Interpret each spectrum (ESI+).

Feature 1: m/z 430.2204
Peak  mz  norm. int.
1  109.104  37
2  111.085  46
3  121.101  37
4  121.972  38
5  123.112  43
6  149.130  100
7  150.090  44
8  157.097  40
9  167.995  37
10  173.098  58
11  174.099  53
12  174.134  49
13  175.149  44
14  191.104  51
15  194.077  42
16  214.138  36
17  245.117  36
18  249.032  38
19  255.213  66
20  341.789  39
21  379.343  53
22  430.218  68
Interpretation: Fragments with one fitting formula: 174.134 C6H16N5O+, 121.101 C9H13+. Formula: undetermined. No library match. Retention 7.5 min.

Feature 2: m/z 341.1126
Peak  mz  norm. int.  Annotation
1  95.083  6
2  105.070  5  C8H9+
3  106.065  8  C7H8N+
4  119.069  7
5  124.024  9  C3H10NS2+
6  132.079  30
7  161.096  5
8  175.131  21
9  176.136  5
10  187.115  7
11  206.090  6
12  223.108  4
13  226.054  19
14  259.035  100  C13H11N2S2+ loss of C6H10
15  260.038  22
16  261.024  5
17  265.160  11
Interpretation: Likely formula C19H20N2S2 ([M+H]+, ion C19H21N2S2+). Class: Benzothiazoles. A better scan would help confirm this. Retention 7.5 min.

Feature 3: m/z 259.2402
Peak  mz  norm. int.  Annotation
1  95.086  15  C7H11+
2  105.074  7
3  107.084  25  C8H11+
4  108.093  7
5  109.101  6  C8H13+
6  119.086  18  C9H11+
7  121.101  32  C9H13+
8  123.115  5
9  133.100  24  C10H13+
10  135.119  20
11  147.115  20
12  149.130  5
13  161.130  8
14  163.151  6
15  175.150  9
16  176.153  5
17  177.162  85
18  178.165  15
19  189.162  100  C14H21+ loss of C5H10
20  190.168  20
21  203.177  7
22  259.241  12  precursor
Interpretation: The ion is C19H31+. A better scan would help confirm this. Retention 7.5 min.
Candidates, with the chance of each: 8% 5alpha-Androstan-3beta-ol, CC12CCCC1C1CCC3CC(O)CCC3(C)C1CC2 as [M+H-H2O]+ | 5% CCCC=CC=C(C)C=CC1=C(C)CCCC1(C)C as [M+H]+ | 87% other

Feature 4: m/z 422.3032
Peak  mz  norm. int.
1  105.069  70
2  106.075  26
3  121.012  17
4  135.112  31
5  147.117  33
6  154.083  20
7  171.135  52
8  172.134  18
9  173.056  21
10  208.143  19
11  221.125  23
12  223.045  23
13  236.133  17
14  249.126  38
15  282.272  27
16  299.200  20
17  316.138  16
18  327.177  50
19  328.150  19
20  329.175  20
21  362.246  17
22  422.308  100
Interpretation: Fragments with one fitting formula: 172.134 C9H18NO2+, 147.117 C11H15+, 135.112 C5H15N2O2+. Formula: undetermined. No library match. Retention 7.6 min.

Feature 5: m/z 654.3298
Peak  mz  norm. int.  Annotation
1  337.021  17
2  393.083  22  C15H23O8P2+
3  394.089  6
4  525.179  28  C25H35O8P2+
5  526.183  6
6  581.242  100  C29H43O8P2+ loss of C4H11N
7  582.245  33
8  583.246  5
9  637.304  39  C33H51O8P2+ loss of NH3
10  638.308  12
Interpretation: Tentative composition C33H54NO8P2+. This spectrum alone may not be enough to confirm it. Retention 7.6 min.
Candidates for C33H50O8P2 [M+NH4]+, with the chance of each: 30% CC(C)(C)c1ccc(OP2(=O)OCC3(CO2)COP(=O)(Oc2ccc(C(C)(C)C)cc2C(C)(C)C)OC3)c(C(C)(C)C)c1 | 70% other

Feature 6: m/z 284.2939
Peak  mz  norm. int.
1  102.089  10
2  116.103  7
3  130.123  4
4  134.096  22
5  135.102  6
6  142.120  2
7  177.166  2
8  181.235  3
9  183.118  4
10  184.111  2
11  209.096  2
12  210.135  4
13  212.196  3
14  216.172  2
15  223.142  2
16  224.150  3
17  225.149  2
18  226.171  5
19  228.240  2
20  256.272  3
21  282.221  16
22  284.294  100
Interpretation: Tentative composition C18H38NO+. Retention 7.6 min.

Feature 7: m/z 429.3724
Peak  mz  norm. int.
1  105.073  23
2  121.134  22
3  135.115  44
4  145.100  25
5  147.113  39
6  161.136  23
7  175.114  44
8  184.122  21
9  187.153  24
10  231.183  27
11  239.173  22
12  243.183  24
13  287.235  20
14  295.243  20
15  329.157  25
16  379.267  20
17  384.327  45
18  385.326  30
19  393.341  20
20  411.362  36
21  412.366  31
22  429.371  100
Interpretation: Tentative composition C29H49O2+. Some main peaks are unassigned, so the spectrum may be mixed. Retention 7.7 min.

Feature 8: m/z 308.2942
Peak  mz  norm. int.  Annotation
1  95.087  16  C7H11+
2  106.073  4
3  109.102  7  C8H13+
4  114.092  4  C6H12NO+
5  123.116  7  C9H15+
6  128.110  5
7  135.117  7  C10H15+
8  151.149  5
9  156.168  5
10  167.993  9
11  170.153  8  C10H20NO+
12  177.975  5
13  182.155  7  C11H20NO+
14  185.125  6
15  228.232  100  C14H30NO+ loss of C6H8
16  229.227  7
17  237.163  6
18  253.121  5
19  253.184  5
20  266.252  6
21  268.199  5
22  308.297  15  precursor
Interpretation: Tentative composition C20H38NO+. Retention 7.7 min.

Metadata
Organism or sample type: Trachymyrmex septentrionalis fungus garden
Acquired on: maXis
Study design: Fungus garden extracts from Trachymyrmex septentrionalis ant colonies were profiled by LC-MS/MS to test an ion identity networking workflow. The design is observational across colonies, with methanol blanks and a standard mix.
Sample metadata: extract: dichloromethane-methanol 2:1; method: reverse phase C18, ESI positive, maXis Q-TOF; latitude and longitude as deposited: 32.88 N, 81.95 W; material: fungus garden
Title: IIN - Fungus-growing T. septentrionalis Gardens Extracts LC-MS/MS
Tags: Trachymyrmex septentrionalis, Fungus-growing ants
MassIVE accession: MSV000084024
